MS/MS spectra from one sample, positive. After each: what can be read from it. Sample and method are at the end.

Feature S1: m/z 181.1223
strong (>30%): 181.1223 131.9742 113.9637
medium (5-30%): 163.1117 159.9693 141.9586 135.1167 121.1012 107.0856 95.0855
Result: Ion C11H17O2+, likely [M+H]+ of C11H16O2; structure open. Observed at 231 s.

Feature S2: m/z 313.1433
strong (>30%): 295.1322 [C19H19O3+ loss of H2O]
medium (5-30%): 313.1471 [precursor] 296.1353 295.1015 248.9041 241.0896 227.0701 [C14H11O3+ loss of C5H10O] 225.0547 [C14H9O3+ loss of C5H12O] 199.0754 [C13H11O2+] 86.0965
Result: Ion formula probably C19H21O4+. A better scan would help confirm this. Observed at 231 s.

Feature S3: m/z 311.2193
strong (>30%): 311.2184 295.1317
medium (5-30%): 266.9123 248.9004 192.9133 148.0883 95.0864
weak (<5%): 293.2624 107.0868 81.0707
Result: The ion is C16H32NaO4+. Another ion of the same compound would help confirm this. Observed at 233 s.

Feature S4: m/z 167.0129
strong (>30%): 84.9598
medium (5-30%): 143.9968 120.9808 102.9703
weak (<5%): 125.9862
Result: Reads as calcium adduct ion (CaC5H7N2O2+). Observed at 234 s.

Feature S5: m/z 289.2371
strong (>30%): 235.2057 [C16H27O+ loss of 3 H2O] 217.1951 [C16H25+ loss of H8O4] 147.1169 [C11H15+] 135.1169 [C10H15+] 121.1012 [C9H13+] 97.1011 [C7H13+] 95.0856 [C7H11+] 90.9768 83.0856 [C6H11+] 81.0700 [C6H9+]
Result: Ion C16H33O4+, likely [M+H]+ of C16H32O4; structure open. Observed at 234 s.

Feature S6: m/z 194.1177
strong (>30%): 194.1176 [precursor] 135.0441 [C8H7O2+ loss of C3H9N]
medium (5-30%): 178.0498 150.0550 [C8H8NO2+ loss of C3H8] 136.0475 131.9742 113.9637
weak (<5%): 140.0705 109.9587 107.0491 [C7H7O+ loss of C4H9NO]
Result: Ion C11H16NO2+, likely [M+H]+ of C11H15NO2; structure open. Observed at 235 s.

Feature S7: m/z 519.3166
strong (>30%): 519.3142 [precursor] 447.2928
medium (5-30%): 448.2960
weak (<5%): 449.3000 447.2363 447.2073 389.2566 177.1141 133.0877 89.0598 [C4H9O2+]
Result: [M+Na]+ of C24H48O10; best candidate, uncertain: CCCCCCCOCCOCCOCCOCCOCCOCCOCCOCCC(=O)O. A better scan would help confirm this. Observed at 235 s.
Ranked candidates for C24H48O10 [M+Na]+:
- CCCCCCCOCCOCCOCCOCCOCCOCCOCCOCCC(=O)O 0.56
- CC(O)COC(C)COC(C)COC(C)COC(C)COC(C)COC(C)COCCC(=O)O 0.04
- not listed 0.40

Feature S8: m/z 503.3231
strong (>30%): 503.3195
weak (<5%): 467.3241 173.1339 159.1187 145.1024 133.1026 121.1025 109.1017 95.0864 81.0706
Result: Ion formula probably C24H48NaO9+. Another ion of the same compound would help confirm this. Observed at 238 s.

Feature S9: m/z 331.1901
strong (>30%): 331.1897 [precursor] 203.1066 [C13H15O2+]
medium (5-30%): 313.1789 [C20H25O3+ loss of H2O] 285.1843 [C19H25O2+ loss of CH2O2] 269.1899 [C19H25O+ loss of CH2O3] 267.1739 [C19H23O+ loss of CH2O2 + H2O] 227.1433 [C16H19O+] 215.1069 [C14H15O2+] 204.1101 171.0803 [C12H11O+]
Result: [M+H]+ of C20H26O4; best candidate, uncertain: 15-Hydroxy-7-oxodehydroabietic acid, CC(C)(O)c1ccc2c(c1)C(=O)CC1C(C)(C(=O)O)CCCC21C. Observed at 238 s.
Ranked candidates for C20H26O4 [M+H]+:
- 15-Hydroxy-7-oxodehydroabietic acid, CC(C)(O)c1ccc2c(c1)C(=O)CC1C(C)(C(=O)O)CCCC21C 0.61
- not listed 0.39

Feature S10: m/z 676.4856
strong (>30%): 177.1122 [C8H17O4+] 89.0598 [C4H9O2+]
medium (5-30%): 235.1541 [C11H23O5+] 133.0860 [C6H13O3+] 87.0442 [C4H7O2+]
weak (<5%): 447.3500 178.1181 131.0716 117.0926 90.0638
Result: [M+NH4]+ of C32H66O13; best candidate, uncertain: CCCCCCCCOCCOCCOCCOCCOCCOCCOCCOCCOCCOCCOCCOCCO. Observed at 239 s.
Ranked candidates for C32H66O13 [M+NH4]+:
- CCCCCCCCOCCOCCOCCOCCOCCOCCOCCOCCOCCOCCOCCOCCO 0.69
- not listed 0.31

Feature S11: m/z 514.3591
strong (>30%): 131.0703 [C6H11O3+]
medium (5-30%): 447.3470 189.1142 132.0752 117.0923 115.0754 [C6H11O2+] 103.0752 [C5H11O2+] 97.0659 89.0597 [C4H9O2+]
weak (<5%): 107.0865 [C8H11+]
Result: Ion C24H52NO10+, likely [M+NH4]+ of C24H48O10; structure open. Observed at 240 s.
Ranked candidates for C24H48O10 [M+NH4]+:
- CC(O)COC(C)COC(C)COC(C)COC(C)COC(C)COC(C)COC(C)C(=O)O (in silico) 0.13
- CC(O)COC(C)COC(C)COC(C)COC(C)COC(C)COC(C)COCCC(=O)O 0.10
- CC(O)COC(C)COC(C)COC(C)C(=O)OC(C)COC(C)COC(C)COC(C)CO 0.04
- not listed 0.73

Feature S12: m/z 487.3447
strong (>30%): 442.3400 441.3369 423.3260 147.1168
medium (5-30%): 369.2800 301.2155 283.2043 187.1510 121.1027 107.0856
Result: Losses from the precursor: CH2O2 to 441.3369. Small ions: 147.1168 C11H15+, 107.0856 C8H11+. Observed at 240 s.

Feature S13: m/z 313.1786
strong (>30%): 313.1786 [precursor] 159.0806 [C11H11O+]
medium (5-30%): 273.1514 267.1775 266.9110 248.9000 192.9129 185.0959 [C13H13O+] 160.0859 157.1033
Result: Ion formula probably C20H25O3+. Observed at 240 s.

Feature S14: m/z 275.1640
strong (>30%): 275.1637 [precursor] 147.0805 [C10H11O+]
medium (5-30%): 229.1586 [C16H21O+ loss of CH2O2] 210.9537 173.0965 [C12H13O+] 159.0823 133.0663 107.0503 95.0856 [C7H11+] 81.0708 [C6H9+]
Result: [M+H]+ of C17H22O3; best candidate, uncertain: Podocarpic acid, CC1(C(=O)O)CCCC2(C)c3cc(O)ccc3CCC12. A better scan would help confirm this. Observed at 240 s.
Ranked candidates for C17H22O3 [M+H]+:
- Podocarpic acid, CC1(C(=O)O)CCCC2(C)c3cc(O)ccc3CCC12 0.56
- 13-Hydroxy-8,11,13-podocarpatrien-18-oic acid, CC1(C(=O)O)CCCC2(C)c3ccc(O)cc3CCC12 0.14
- CC1C(C(=O)O)CCC2(C)c3ccc(O)cc3CCC12 0.03
- not listed 0.27

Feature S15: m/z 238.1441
strong (>30%): 238.1437 [precursor] 178.1226 [C11H16NO+ loss of C2H4O2]
medium (5-30%): 179.1261
weak (<5%): 137.0961 136.1121 [C9H14N+] 109.0648
Result: Ion C13H20NO3+, likely [M+H]+ of C13H19NO3; structure open. Observed at 241 s.

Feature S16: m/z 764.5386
strong (>30%): 133.0859 [C6H13O3+] 89.0598 [C4H9O2+]
medium (5-30%): 177.1122 [C8H17O4+] 87.0441 [C4H7O2+]
weak (<5%): 575.5115 323.2097 283.1792 134.0901 117.0920 90.0638
Result: Ion formula probably C36H78NO15+. Likely class: Organooxygen compounds. Observed at 242 s.
Ranked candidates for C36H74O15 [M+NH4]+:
- CCCCCCCCOCCOCCOCCOCCOCCOCCOCCOCCOCCOCCOCCOCCOCCOCCO 0.43
- not listed 0.57

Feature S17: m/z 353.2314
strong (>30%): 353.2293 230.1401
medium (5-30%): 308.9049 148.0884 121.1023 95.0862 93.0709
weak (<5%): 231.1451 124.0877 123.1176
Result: Small ions: 123.1176 C9H15+, 95.0862 C7H11+, 93.0709 C7H9+. Observed at 245 s.

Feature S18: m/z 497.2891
strong (>30%): 497.2867 [precursor]
medium (5-30%): 411.2166 [C25H31O5+ loss of C5H10O] 115.0755 [C6H11O2+] 97.0659 95.0863 [C7H11+]
weak (<5%): 447.3536 140.0695 107.0860 [C8H11+] 93.0706 [C7H9+] 81.0705 [C6H9+]
Result: Ion formula probably C30H41O6+. A better scan would help confirm this. Observed at 247 s.

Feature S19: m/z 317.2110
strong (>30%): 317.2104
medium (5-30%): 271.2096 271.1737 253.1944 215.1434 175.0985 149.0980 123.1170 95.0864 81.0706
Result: The ion is C20H29O3+. Observed at 247 s.

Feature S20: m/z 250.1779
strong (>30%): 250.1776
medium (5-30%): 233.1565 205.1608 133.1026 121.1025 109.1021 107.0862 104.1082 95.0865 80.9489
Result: The ion is C13H25NNaO2+. Another ion of the same compound would help confirm this. Observed at 248 s.

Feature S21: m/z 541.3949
strong (>30%): 117.0911 [C6H13O2+]
medium (5-30%): 447.3472 233.1745 [C12H25O4+] 175.1330 [C9H19O3+] 118.0957 115.0754 [C6H11O2+]
weak (<5%): 448.3494 176.1364 101.0962 99.0805 [C6H11O+]
Result: [M+H]+ of C27H56O10; best candidate, uncertain: PPG (9), CC(O)COC(C)COC(C)COC(C)COC(C)COC(C)COC(C)COC(C)COC(C)CO. Observed at 248 s.
Ranked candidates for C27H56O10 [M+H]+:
- PPG (9), CC(O)COC(C)COC(C)COC(C)COC(C)COC(C)COC(C)COC(C)COC(C)CO 0.67
- not listed 0.33

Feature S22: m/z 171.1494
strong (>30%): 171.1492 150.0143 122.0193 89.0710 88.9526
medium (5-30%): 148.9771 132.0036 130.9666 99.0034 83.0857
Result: Ion formula probably C9H19N2O+. Possibly formed in the source. Some main peaks are unassigned, so the spectrum may be mixed. Observed at 248 s.

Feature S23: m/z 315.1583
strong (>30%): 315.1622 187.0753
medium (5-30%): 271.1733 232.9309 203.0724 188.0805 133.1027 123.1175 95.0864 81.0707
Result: Small ions: 123.1175 C9H15+, 95.0864 C7H11+, 81.0707 C6H9+. Observed at 249 s.

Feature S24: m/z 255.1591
strong (>30%): 195.1379 [C12H19O2+ loss of C2H4O2]
medium (5-30%): 255.1590 [precursor] 196.1413 167.1431 [C11H19O+ loss of C3H4O3] 151.1482 [C11H19+] 149.1326 [C11H17+] 139.0754 [C8H11O2+] 137.0961 [C9H13O+] 109.1012 [C8H13+] 95.0856 [C7H11+]
Result: Ion C14H23O4+, likely [M+H]+ of C14H22O4; structure open. Observed at 249 s.

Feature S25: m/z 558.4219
strong (>30%): 175.1330 [C9H19O3+] 117.0910 [C6H13O2+]
medium (5-30%): 447.3474 233.1748 [C12H25O4+] 118.0943 115.0754 [C6H11O2+]
weak (<5%): 291.2155 176.1364 101.0961 [C6H13O+] 99.0805 [C6H11O+]
Result: [M+NH4]+ of C27H56O10; best candidate, uncertain: PPG (9), CC(O)COC(C)COC(C)COC(C)COC(C)COC(C)COC(C)COC(C)COC(C)CO. Observed at 250 s.
Ranked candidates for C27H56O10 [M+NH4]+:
- PPG (9), CC(O)COC(C)COC(C)COC(C)COC(C)COC(C)COC(C)COC(C)COC(C)CO 0.67
- not listed 0.33

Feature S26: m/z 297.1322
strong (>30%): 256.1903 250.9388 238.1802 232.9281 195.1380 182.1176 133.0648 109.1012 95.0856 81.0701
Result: Ion formula probably C13H22NaO6+. Another ion of the same compound would help confirm this. Observed at 251 s.

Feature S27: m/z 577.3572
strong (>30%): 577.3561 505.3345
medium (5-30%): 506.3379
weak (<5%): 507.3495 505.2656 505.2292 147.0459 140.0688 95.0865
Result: Ion formula probably C27H54NaO11+. A better scan would help confirm this. Observed at 251 s.
Ranked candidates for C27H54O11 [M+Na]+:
- CCCCCCCCOCCOCCOCCOCCOCCOCCOCCOCCOCCC(=O)O 0.32
- not listed 0.68

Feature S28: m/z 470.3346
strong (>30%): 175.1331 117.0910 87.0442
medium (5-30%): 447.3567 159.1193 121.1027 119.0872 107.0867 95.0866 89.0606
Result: Small ions: 89.0606 C4H9O2+, 87.0442 C4H7O2+. Commonly read as 89.0606 (polyethylene glycol unit), though other structures fit. Observed at 252 s.

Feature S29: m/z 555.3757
strong (>30%): 131.0703 [C6H11O3+]
medium (5-30%): 447.3458 177.0548 [C10H9O3+] 132.0736 117.0909 [C6H13O2+] 115.0754 [C6H11O2+] 103.0754 [C5H11O2+]
weak (<5%): 189.1143 175.1352 97.0655
Result: Ion C27H55O11+, likely [M+H]+ of C27H54O11; structure open. Observed at 252 s.
Ranked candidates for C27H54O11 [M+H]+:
- CC(O)COC(C)COC(C)COC(C)COC(C)COC(C)COC(C)COC(C)COC(C)C(=O)O (in silico) 0.14
- CC(O)COC(C)COC(C)COC(C)C(=O)OC(C)COC(C)COC(C)COC(C)COC(C)CO 0.08
- CC(O)COC(C)COC(C)COC(C)COC(C)COC(C)COC(C)COC(C)COCCC(=O)O 0.07
- not listed 0.71

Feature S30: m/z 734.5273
strong (>30%): 177.1122 [C8H17O4+] 89.0597 [C4H9O2+]
medium (5-30%): 235.1542 [C11H23O5+] 133.0859 [C6H13O3+] 87.0444 [C4H7O2+]
weak (<5%): 447.3552 184.0759 178.1189 131.0718 117.0922
Result: Ion C35H76NO14+, likely [M+NH4]+ of C35H72O14; structure open. Observed at 254 s.
Ranked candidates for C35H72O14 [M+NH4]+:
- CC(CO)OCC(C)OCC(C)OCC(C)OCC(C)OCC(C)OCC(C)OCC(C)OCC(C)OCCOCCOCCOCCO (in silico) 0.14
- CCCCCCCCCOCCOCCOCCOCCOCCOCCOCCOCCOCCOCCOCCOCCOCCO 0.05
- not listed 0.81

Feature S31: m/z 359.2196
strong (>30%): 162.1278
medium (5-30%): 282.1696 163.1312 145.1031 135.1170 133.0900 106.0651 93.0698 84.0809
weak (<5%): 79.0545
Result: Ion formula probably C20H32NaO4+. Another ion of the same compound would help confirm this. Some main peaks are unassigned, so the spectrum may be mixed. Observed at 254 s.

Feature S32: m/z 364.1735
strong (>30%): 364.1735 [precursor] 304.1512 [C15H23NNaO4+ loss of C2H4O2]
medium (5-30%): 305.1599 [C15H24NNaO4+•] 162.1277 [C11H16N+]
weak (<5%): 307.2769 262.2159 145.1024 123.0815 107.0864 [C8H11+] 81.0705 [C6H9+]
Result: Ion formula probably C17H27NNaO6+. Observed at 254 s.

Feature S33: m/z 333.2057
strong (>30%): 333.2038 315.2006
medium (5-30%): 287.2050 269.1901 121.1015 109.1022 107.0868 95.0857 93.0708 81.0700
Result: The ion is C20H29O4+. Observed at 255 s.

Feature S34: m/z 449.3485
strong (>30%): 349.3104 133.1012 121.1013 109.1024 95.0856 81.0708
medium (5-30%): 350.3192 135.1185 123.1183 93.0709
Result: Candidate ion formulas, none certain: C24H49O7+ (score 0.32, explains 45%). Small ions: 133.1012 C10H13+, 121.1013 C9H13+, 95.0856 C7H11+, 93.0709 C7H9+, 81.0708 C6H9+. Observed at 255 s.

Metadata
Species: Zea mays
Acquired on: Q-Exactive
Study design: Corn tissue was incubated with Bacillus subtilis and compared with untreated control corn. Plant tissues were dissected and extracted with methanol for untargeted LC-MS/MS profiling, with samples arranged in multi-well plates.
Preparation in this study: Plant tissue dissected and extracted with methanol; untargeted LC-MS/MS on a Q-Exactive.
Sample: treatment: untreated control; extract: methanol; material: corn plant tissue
Study: Corn-Bacillus Interaction V
Tags: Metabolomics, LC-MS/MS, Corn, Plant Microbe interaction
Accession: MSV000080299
